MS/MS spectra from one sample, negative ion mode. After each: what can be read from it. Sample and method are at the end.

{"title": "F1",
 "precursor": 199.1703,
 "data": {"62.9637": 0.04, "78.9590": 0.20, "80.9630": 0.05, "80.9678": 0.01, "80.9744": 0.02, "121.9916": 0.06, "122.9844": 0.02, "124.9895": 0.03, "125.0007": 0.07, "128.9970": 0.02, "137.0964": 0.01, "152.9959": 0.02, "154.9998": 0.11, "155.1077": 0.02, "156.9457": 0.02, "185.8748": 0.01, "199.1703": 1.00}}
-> Ion formula C12H23O2-; adduct and structure open. RT = 512 s CE 40.

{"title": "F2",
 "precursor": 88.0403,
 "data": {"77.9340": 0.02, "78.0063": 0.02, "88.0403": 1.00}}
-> Ion formula C3H6NO2-; adduct and structure open. Possibly formed in the source. RT = 515 s CE 40.

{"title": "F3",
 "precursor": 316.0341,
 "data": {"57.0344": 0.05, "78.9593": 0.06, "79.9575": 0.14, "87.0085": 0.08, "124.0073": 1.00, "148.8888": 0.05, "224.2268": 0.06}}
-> Tentative formulas, best first: C8H14NO10S-, score 0.21; C10H11N3O7P-, score 0.10. RT = 511 s CE 40.

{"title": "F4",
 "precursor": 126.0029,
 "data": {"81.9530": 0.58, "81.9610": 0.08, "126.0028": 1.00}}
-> Likely inorganic or metal-containing ion. RT = 512 s CE 40.

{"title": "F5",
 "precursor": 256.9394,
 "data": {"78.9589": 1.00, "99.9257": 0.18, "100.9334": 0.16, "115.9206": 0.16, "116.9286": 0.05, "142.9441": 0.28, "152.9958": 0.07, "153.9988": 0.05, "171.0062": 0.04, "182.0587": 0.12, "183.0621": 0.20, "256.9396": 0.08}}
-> Likely inorganic or metal-containing ion. The spectrum may be mixed. RT = 513 s CE 40.

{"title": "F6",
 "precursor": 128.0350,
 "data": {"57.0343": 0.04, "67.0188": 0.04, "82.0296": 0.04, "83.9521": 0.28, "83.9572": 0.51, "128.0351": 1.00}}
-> Ion formula C5H6NO3-; adduct and structure open. A better scan would help confirm this. RT = 515 s CE 40.

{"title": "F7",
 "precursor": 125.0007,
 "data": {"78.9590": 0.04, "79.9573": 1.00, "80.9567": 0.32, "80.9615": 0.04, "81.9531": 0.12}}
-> Likely inorganic or metal-containing ion. The spectrum may be mixed. RT = 512 s CE 40.

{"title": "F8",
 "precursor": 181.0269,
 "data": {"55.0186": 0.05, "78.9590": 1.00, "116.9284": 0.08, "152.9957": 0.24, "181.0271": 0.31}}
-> Ion C5H10O5P-, likely [M-H]- of C5H11O5P; structure open. Class: Organic phosphoric acids and derivatives. RT = 512 s CE 40.
Ranked candidates for C5H11O5P [M-H]-: ethyl oxiran-2-ylmethyl hydrogen phosphate, CCOP(=O)(O)OCC1CO1, p=0.37; CCOP1(=O)OCC(CO)O1 (in silico), p=0.04; none of these, p=0.59
Peak assignments: 55.0186 C3H3O-; 78.9590 O3P-; 152.9957 C3H6O5P- (C2H4 lost); 181.0271 C5H10O5P- precursor

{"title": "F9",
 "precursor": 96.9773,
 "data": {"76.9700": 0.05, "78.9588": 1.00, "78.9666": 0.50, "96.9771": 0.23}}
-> Likely inorganic or metal-containing ion. A better scan would help confirm this. The spectrum may be mixed. RT = 514 s CE 40.

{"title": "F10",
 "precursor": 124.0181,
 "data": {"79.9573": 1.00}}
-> Likely inorganic or metal-containing ion. The spectrum may be mixed. RT = 514 s CE 40.

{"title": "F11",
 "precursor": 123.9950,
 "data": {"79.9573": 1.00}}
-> Likely inorganic or metal-containing ion. The spectrum may be mixed. RT = 512 s CE 40.

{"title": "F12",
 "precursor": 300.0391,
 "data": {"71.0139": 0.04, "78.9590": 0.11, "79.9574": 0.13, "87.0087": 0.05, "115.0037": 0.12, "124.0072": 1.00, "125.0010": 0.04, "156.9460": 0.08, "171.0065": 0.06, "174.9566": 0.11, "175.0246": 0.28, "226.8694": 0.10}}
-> Best ion formula, uncertain: C8H14NO9S-. Another ion of the same compound would help confirm this. RT = 514 s CE 40.
Peak assignments: 71.0139 C3H3O2-; 87.0087 C3H3O3-; 115.0037 C4H3O4-; 124.0072 C2H6NO3S-; 175.0246 C6H7O6-

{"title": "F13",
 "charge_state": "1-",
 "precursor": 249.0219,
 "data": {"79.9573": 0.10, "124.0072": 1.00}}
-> Best ion formula, uncertain: C4H13N2O6S2-. RT = 514 s CE 40.
Peak assignments: 124.0072 C2H6NO3S-

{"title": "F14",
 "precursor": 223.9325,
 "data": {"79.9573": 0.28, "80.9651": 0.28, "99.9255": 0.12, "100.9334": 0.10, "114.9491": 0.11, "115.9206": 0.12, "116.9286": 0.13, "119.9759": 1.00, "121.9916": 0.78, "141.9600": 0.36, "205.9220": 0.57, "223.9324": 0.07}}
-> Likely inorganic or metal-containing ion. RT = 511 s CE 40.

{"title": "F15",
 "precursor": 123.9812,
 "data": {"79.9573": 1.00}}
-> Likely inorganic or metal-containing ion. The spectrum may be mixed. RT = 515 s CE 40.

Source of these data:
MS platform: Thermo Q Exactive HF-X Orbitrap
Preparation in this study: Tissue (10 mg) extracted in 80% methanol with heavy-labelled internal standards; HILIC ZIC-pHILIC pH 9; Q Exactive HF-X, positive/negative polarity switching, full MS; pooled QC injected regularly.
Study design: Untargeted metabolomics of mouse cortex and hippocampus compares normal daily sleep, rebound sleep after gentle sleep deprivation, and sickness sleep after LPS injection. All samples were collected at the same time of day to remove circadian effects.
Method: data-dependent MS/MS, negative mode
Run type: pooled QC
Sample: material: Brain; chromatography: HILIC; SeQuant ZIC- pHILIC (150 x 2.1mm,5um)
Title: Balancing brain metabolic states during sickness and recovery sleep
